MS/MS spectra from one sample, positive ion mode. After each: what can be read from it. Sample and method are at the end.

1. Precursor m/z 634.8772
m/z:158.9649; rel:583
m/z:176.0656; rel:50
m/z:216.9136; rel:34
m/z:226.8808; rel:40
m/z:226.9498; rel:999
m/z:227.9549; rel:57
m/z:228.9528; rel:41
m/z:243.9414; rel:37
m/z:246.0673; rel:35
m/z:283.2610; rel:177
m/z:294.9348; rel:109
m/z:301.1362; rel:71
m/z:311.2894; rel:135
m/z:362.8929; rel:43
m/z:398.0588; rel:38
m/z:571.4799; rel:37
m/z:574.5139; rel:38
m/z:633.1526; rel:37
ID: Likely inorganic or metal-containing ion. Confidence 0.80. tR 10.1 min.

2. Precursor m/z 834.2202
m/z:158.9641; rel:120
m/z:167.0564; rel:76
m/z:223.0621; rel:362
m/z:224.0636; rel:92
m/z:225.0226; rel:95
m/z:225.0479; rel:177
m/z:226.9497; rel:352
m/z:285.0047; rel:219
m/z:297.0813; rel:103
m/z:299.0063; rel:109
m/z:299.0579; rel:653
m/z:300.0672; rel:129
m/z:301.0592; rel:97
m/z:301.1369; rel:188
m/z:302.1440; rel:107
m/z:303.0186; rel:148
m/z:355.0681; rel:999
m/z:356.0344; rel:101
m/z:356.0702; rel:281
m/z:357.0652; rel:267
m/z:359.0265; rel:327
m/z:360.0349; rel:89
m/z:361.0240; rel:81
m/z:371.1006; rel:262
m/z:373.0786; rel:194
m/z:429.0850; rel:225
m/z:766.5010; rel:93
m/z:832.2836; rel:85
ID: Likely siloxane background ion. Confidence 0.95. tR 10.2 min.

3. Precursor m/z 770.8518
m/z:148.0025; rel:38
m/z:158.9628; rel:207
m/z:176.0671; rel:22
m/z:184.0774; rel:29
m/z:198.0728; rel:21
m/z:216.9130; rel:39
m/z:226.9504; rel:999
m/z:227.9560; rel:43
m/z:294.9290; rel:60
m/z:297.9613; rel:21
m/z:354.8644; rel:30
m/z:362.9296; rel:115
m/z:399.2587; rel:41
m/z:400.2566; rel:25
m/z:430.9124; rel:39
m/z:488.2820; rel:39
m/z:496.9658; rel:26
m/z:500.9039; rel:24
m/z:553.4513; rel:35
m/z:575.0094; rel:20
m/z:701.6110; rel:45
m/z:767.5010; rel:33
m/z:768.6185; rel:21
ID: Likely salt cluster ion: C11H7O18F6Na10+. Confidence 0.90. tR 10.2 min.

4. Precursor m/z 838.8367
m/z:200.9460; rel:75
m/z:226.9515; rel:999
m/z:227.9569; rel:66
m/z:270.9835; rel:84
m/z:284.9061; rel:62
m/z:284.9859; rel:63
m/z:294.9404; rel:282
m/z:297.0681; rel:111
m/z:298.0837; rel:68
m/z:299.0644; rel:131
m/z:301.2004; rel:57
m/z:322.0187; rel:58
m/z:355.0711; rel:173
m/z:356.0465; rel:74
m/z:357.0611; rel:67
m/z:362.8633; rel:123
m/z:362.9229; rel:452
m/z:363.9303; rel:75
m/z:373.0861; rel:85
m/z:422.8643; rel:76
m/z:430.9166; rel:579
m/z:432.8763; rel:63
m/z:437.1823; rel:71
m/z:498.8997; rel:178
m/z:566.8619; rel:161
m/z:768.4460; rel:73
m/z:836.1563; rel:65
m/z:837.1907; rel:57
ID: Likely salt cluster ion: C12H12O24Na13+. A better scan would help confirm this. Confidence 0.67. tR 10.3 min.

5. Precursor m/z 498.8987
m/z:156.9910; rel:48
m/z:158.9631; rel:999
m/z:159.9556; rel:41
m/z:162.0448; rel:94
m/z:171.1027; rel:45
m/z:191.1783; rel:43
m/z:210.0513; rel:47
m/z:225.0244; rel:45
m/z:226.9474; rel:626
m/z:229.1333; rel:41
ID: Likely inorganic or metal-containing ion. Confidence 0.80. tR 10.3 min.

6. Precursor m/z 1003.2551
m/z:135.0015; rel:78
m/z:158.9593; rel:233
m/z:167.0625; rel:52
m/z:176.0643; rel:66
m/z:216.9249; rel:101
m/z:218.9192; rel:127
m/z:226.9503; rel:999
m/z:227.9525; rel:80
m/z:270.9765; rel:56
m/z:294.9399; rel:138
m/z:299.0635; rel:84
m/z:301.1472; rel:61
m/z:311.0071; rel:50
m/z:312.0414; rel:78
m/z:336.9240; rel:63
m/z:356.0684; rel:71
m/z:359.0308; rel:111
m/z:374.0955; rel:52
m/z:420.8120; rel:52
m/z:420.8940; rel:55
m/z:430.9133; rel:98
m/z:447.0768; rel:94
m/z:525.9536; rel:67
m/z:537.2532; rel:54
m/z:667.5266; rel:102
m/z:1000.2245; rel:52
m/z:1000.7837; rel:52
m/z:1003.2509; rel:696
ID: Likely siloxane background ion. A better scan would help confirm this. Confidence 0.92. tR 10.3 min.

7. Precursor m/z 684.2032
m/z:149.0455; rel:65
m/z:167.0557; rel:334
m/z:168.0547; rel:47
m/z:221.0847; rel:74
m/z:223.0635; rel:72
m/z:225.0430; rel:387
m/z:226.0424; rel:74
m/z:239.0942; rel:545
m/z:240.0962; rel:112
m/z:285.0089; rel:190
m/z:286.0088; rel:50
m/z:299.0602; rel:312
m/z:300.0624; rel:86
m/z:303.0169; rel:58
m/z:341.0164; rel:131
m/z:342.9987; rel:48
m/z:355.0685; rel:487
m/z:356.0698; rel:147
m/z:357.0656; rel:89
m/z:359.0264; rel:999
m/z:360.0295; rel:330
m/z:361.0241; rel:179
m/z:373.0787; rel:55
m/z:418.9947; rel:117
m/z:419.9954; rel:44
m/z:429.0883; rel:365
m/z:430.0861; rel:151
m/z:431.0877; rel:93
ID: Likely siloxane background ion. Confidence 0.95. tR 10.4 min.

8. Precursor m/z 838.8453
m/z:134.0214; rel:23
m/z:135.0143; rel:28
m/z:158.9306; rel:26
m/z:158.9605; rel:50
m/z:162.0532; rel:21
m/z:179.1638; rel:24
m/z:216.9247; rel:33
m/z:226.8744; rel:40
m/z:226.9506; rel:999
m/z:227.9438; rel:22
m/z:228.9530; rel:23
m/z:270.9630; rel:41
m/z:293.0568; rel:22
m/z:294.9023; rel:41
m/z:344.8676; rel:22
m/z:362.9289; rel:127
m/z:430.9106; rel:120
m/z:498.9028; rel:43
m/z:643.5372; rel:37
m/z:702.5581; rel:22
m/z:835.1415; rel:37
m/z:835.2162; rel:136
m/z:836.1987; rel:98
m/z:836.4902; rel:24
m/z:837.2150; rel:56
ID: Likely salt cluster ion: C12H8O20F6Na11+. Confidence 0.89. tR 10.4 min.

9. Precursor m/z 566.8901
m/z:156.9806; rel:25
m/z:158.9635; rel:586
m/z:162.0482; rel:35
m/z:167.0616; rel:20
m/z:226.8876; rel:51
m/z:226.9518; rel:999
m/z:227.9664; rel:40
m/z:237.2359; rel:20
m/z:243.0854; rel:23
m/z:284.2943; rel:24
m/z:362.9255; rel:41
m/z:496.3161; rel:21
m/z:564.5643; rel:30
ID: Likely inorganic or metal-containing ion. Confidence 0.80. tR 10.5 min.

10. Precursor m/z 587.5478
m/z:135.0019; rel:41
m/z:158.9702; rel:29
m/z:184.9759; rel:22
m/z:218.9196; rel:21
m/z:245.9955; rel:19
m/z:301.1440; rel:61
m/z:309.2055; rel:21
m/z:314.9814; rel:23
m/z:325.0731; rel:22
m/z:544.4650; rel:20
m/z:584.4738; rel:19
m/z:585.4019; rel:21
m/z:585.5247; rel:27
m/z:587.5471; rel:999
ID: Likely inorganic or metal-containing ion. A better scan would help confirm this. Confidence 0.78. tR 10.6 min.

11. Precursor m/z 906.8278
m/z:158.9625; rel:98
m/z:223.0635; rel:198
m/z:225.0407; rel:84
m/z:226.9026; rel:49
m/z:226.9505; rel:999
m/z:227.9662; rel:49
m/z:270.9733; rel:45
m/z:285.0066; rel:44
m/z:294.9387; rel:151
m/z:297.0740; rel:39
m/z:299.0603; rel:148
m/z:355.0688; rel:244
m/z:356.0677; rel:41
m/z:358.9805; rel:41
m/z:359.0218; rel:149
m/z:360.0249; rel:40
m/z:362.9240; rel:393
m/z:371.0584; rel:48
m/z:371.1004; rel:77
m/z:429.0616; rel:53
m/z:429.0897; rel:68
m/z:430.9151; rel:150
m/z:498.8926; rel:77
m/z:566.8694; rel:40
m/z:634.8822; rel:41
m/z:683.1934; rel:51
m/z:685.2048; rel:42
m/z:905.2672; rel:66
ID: Likely salt cluster ion: C13H13O26Na14+. A better scan would help confirm this. Confidence 0.84. tR 10.7 min.

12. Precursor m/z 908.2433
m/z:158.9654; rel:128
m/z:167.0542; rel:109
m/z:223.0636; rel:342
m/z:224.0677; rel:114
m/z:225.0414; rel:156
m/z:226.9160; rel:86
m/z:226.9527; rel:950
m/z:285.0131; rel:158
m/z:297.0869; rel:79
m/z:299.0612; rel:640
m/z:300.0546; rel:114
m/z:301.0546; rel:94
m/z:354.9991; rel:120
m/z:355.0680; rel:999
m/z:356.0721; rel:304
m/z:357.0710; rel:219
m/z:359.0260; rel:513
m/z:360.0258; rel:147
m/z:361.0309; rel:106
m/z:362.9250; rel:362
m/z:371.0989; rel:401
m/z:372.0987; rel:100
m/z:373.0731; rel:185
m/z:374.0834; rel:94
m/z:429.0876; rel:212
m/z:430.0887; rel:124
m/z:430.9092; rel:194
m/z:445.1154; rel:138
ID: Likely siloxane background ion. Confidence 0.95. tR 10.8 min.

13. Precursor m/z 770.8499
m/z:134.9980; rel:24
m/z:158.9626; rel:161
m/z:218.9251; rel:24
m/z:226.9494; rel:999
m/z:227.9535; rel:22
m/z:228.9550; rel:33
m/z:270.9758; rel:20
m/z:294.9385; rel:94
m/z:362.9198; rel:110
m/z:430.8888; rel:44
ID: Likely salt cluster ion: C11H7O18F6Na10+. Confidence 0.90. tR 10.8 min.

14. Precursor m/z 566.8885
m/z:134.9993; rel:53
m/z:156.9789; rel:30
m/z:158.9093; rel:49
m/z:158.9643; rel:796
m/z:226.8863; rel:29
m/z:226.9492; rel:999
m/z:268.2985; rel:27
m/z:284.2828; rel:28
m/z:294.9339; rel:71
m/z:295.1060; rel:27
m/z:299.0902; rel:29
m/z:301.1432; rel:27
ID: Likely salt cluster ion: C8O8F12Na5+. Confidence 0.86. tR 11.0 min.

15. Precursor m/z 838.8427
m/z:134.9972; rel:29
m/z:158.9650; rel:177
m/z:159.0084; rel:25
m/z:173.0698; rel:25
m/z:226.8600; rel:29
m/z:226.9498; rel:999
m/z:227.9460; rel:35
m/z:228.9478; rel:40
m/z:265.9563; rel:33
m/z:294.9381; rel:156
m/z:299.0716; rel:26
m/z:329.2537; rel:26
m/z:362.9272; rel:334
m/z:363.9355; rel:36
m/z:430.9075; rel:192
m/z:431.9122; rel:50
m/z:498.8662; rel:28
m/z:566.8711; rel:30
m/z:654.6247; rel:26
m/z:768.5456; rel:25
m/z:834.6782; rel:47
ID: Likely salt cluster ion: C12H8O20F6Na11+. Confidence 0.89. tR 11.1 min.

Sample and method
Source given for the study: animalia
Instrument: maXis
Preparation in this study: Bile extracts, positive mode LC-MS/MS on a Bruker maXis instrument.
Method: positive mode LC-MS/MS, maXis
Material: bile
Project: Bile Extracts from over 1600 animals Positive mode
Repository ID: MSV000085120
